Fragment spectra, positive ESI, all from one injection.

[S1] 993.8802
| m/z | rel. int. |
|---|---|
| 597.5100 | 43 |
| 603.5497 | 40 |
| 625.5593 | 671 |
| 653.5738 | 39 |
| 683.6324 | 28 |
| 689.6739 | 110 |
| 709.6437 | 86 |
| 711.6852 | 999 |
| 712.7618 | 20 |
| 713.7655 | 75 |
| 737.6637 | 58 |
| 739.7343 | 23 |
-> Ion formula probably C63H118NaO6+. Retention 1849 s.
Annotated peaks: 711.6852 C45H91O5+; 709.6437 C46H86NaO3+; 597.5100 C36H69O6+

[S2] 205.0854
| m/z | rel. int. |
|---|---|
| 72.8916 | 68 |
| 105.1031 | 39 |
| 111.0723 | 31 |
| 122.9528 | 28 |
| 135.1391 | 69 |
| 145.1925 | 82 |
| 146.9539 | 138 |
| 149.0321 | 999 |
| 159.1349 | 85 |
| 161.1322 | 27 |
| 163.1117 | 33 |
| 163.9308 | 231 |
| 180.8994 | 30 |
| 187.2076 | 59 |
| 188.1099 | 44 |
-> Ion formula probably C12H13O3+. A better scan would help confirm this. Much of the strong signal is not assigned to this ion. Retention 1772 s.

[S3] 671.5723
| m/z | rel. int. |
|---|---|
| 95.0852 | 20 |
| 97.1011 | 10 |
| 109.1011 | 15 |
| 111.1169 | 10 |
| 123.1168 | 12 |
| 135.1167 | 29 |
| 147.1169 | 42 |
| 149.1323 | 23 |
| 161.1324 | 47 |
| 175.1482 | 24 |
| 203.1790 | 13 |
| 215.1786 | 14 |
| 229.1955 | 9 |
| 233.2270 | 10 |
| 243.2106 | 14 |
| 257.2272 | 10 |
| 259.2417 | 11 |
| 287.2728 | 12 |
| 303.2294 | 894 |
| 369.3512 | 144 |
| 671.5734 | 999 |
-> A weak lead: CE 18:2, C45H76O2, [M+Na]+. (p = 0.58). Retention 1775 s.
Annotated peaks: 671.5734 C45H76NaO2+ precursor; 369.3512 C27H45+; 303.2294 C18H32NaO2+; 161.1324 C12H17+; 147.1169 C11H15+

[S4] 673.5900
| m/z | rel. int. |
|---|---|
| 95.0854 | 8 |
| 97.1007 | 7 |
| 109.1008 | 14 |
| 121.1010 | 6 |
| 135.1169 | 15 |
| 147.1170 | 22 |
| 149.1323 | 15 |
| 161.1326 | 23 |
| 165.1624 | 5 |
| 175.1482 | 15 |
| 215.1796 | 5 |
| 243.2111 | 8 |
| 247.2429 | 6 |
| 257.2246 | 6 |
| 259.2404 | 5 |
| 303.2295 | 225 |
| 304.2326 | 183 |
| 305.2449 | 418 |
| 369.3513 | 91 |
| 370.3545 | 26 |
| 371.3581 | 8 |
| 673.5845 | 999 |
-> Small ions: 161.1326 C12H17+, 147.1170 C11H15+. Retention 1772 s.

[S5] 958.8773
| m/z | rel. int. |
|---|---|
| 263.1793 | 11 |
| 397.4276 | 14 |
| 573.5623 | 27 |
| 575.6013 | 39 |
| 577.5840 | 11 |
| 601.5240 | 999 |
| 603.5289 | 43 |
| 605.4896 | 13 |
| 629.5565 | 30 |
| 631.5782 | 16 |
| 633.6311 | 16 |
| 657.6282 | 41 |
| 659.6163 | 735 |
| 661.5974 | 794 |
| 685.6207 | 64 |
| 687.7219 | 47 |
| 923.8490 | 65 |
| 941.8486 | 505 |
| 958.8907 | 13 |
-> Ion formula C61H116NO6+; adduct and structure open. (p = 0.92). Retention 1762 s.
Annotated peaks: 941.8486 C61H113O6+ (NH3 lost); 661.5974 C42H79NO4+•; 659.6163 C40H83O6+

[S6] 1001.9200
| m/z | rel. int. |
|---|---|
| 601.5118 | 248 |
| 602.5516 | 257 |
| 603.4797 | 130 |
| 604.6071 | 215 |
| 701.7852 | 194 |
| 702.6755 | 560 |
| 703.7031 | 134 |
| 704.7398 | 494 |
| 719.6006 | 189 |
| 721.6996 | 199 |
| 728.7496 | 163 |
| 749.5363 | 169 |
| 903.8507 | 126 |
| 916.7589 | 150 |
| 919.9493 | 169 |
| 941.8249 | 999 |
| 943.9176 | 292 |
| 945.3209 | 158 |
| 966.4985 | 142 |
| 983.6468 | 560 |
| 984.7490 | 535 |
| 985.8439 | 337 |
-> Ion formula probably C63H121N2O6+. Another ion of the same compound would help confirm this. Retention 1799 s.

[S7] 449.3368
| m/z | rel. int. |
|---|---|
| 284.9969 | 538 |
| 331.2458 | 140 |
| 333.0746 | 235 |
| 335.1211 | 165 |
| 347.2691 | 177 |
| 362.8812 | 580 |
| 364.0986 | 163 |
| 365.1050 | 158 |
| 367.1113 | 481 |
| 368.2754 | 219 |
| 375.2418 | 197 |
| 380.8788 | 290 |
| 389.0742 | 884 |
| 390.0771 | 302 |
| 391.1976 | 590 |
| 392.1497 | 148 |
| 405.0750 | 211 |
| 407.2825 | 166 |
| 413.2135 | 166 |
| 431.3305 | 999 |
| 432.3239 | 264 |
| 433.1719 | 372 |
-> Ion formula probably C26H45N2O4+. A better scan would help confirm this. Much of the strong signal is not assigned to this ion. Retention 1839 s.

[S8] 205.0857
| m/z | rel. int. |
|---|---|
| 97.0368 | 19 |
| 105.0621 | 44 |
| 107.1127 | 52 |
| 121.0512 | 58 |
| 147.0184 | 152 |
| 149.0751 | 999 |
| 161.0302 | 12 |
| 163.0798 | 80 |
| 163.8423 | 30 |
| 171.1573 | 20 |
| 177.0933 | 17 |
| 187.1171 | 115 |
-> Ion formula probably C12H13O3+. A better scan would help confirm this. Much of the strong signal is not assigned to this ion. Retention 1819 s.

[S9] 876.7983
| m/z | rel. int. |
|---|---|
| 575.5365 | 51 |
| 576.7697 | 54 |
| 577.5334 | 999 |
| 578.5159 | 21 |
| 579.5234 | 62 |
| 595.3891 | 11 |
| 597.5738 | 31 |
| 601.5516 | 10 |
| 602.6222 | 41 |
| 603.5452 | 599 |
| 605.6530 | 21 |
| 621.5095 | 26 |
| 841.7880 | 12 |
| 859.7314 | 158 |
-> Ion formula C55H106NO6+; adduct and structure open. A better scan would help confirm this. Much of the strong signal is not assigned to this ion. Retention 1782 s.

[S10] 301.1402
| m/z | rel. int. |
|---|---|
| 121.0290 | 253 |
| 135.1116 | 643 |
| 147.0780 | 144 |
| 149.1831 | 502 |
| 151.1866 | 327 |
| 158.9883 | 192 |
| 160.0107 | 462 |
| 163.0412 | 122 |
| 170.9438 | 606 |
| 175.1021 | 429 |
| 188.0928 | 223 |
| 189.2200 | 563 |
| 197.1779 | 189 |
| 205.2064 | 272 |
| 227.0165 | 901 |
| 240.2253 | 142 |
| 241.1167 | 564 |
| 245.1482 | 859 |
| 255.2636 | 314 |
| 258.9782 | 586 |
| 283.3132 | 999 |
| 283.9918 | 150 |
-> Ion formula probably C16H22NaO4+. A better scan would help confirm this. Much of the strong signal is not assigned to this ion. Retention 1761 s.

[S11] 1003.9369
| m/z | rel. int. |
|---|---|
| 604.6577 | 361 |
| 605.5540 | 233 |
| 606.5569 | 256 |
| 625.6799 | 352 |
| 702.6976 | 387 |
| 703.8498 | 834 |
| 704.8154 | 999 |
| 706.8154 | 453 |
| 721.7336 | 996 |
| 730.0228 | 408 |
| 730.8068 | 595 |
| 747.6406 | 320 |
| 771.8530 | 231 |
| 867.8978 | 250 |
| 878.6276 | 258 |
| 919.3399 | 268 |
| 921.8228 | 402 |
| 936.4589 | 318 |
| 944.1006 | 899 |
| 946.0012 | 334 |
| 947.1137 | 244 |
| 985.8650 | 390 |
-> Ion formula probably C63H123N2O6+. Another ion of the same compound would help confirm this. Retention 1850 s.

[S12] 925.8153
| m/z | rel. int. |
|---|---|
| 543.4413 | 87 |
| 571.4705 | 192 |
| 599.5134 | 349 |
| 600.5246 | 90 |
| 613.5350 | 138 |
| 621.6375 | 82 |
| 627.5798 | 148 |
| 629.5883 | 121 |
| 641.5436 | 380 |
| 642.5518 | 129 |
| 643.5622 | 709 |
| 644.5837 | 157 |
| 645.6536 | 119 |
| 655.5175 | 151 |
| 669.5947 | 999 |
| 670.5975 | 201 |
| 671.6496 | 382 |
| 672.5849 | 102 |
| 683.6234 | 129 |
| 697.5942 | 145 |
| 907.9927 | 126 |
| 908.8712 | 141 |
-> Ion formula probably C60H109O6+. A better scan would help confirm this. Retention 1781 s.

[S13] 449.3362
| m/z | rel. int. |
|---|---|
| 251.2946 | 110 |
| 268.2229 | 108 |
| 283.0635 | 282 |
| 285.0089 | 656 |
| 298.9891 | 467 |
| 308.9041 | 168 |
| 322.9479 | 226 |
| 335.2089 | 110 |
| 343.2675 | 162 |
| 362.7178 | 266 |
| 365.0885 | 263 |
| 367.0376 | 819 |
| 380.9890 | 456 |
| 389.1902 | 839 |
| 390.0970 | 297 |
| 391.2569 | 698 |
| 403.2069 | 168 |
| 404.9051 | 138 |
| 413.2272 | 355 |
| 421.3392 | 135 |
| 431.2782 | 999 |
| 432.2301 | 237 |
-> Ion formula probably C26H45N2O4+. A better scan would help confirm this. Much of the strong signal is not assigned to this ion. Retention 1789 s.

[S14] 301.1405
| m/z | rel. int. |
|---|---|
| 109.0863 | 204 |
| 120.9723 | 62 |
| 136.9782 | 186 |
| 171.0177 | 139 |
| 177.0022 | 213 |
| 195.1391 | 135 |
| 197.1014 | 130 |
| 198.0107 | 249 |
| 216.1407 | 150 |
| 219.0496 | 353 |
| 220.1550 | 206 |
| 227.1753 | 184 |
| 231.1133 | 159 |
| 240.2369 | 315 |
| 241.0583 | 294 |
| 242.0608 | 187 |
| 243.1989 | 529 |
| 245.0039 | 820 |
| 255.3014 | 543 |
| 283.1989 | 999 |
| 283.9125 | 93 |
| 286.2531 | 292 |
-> Ion formula probably C16H22NaO4+. A better scan would help confirm this. Retention 1785 s.

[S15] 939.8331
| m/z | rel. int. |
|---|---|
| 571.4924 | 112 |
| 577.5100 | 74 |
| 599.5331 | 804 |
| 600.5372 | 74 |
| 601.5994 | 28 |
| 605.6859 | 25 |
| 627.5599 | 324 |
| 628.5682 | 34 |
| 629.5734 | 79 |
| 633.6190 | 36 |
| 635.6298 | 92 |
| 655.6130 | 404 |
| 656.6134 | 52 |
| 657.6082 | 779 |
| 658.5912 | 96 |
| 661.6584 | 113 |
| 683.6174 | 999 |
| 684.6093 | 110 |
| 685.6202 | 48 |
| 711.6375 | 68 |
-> Ion formula C61H111O6+; adduct and structure open. A better scan would help confirm this. Retention 1799 s.

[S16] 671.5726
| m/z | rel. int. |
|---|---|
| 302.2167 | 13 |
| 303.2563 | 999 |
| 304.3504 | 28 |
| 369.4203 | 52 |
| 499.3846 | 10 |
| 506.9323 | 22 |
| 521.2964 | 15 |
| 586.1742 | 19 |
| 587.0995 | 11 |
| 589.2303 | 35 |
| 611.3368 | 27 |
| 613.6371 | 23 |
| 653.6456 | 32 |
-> Ion formula C45H76NaO2+; adduct and structure open. A better scan would help confirm this. Much of the strong signal is not assigned to this ion. Retention 1836 s.

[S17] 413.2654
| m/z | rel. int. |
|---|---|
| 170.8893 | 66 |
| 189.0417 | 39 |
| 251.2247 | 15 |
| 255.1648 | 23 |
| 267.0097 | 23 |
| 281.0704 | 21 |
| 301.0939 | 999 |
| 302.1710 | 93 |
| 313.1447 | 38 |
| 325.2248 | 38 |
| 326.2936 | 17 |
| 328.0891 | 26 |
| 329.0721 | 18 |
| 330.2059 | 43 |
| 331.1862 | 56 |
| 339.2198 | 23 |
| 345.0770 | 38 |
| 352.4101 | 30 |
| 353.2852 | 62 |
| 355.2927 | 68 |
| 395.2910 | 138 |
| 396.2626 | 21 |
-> Ion formula probably C24H38NaO4+. A better scan would help confirm this. Retention 1777 s.

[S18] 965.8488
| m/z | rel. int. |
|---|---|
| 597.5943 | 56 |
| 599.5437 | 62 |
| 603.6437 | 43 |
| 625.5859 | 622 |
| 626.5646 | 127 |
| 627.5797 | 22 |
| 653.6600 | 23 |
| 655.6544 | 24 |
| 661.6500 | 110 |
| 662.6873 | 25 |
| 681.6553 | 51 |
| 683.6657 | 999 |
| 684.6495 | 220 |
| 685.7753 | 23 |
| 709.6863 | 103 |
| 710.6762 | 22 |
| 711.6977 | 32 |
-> Ion formula probably C61H114NaO6+. Retention 1798 s.
Annotated peaks: 709.6863 C49H89O2+; 683.6657 C45H88NaO2+; 681.6553 C47H85O2+; 661.6500 C44H85O3+; 626.5646 C42H74O3+•; 603.6437 C42H83O+

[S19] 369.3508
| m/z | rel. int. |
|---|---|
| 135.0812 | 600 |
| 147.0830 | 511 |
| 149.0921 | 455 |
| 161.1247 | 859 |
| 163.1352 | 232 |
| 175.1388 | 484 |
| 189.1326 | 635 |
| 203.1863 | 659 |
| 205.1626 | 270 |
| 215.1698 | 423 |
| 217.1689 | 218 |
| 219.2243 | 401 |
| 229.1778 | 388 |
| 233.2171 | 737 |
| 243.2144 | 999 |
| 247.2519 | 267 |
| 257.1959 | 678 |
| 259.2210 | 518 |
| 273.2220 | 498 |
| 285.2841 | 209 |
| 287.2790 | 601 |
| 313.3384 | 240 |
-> Ion formula probably C27H45+. A better scan would help confirm this. Much of the strong signal is not assigned to this ion. Retention 1804 s.

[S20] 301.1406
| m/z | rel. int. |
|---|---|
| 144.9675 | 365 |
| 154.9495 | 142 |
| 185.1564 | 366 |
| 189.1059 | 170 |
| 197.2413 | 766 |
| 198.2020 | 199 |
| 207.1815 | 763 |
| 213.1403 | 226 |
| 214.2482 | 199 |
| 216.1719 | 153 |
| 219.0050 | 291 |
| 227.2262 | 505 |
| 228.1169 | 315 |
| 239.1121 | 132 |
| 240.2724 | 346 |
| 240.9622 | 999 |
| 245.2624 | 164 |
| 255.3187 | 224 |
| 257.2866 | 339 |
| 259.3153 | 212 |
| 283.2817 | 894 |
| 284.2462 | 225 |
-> Ion formula probably C16H22NaO4+. A better scan would help confirm this. Retention 1824 s.

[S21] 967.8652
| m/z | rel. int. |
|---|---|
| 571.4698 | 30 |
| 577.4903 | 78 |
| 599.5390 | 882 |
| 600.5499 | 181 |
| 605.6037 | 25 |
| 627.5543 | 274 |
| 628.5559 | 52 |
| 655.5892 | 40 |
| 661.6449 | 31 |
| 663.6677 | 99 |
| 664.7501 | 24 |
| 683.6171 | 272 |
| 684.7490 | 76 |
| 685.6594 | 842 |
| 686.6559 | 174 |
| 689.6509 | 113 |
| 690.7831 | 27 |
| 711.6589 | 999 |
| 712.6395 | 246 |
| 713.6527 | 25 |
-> Ion formula probably C63H115O6+. A better scan would help confirm this. Retention 1848 s.

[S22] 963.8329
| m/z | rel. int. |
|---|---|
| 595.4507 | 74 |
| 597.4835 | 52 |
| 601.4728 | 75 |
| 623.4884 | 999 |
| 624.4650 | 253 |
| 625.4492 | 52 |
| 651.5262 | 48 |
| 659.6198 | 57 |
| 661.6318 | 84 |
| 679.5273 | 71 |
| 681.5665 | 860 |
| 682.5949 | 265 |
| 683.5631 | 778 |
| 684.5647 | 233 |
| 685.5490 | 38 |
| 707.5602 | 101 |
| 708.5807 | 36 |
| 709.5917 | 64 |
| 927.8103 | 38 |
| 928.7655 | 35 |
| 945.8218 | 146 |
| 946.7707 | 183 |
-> Ion formula C61H112NaO6+; adduct and structure open. A better scan would help confirm this. Retention 1765 s.

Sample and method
Source: Homo sapiens
Instrument: LTQ Velos ETD
Study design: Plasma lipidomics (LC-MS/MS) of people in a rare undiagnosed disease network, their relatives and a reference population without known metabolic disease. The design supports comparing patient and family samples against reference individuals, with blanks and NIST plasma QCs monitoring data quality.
This injection: clinical group: undiagnosed disease network participant (proband or relative); material: blood plasma; method: LC-MS/MS lipidomics positive mode
Title: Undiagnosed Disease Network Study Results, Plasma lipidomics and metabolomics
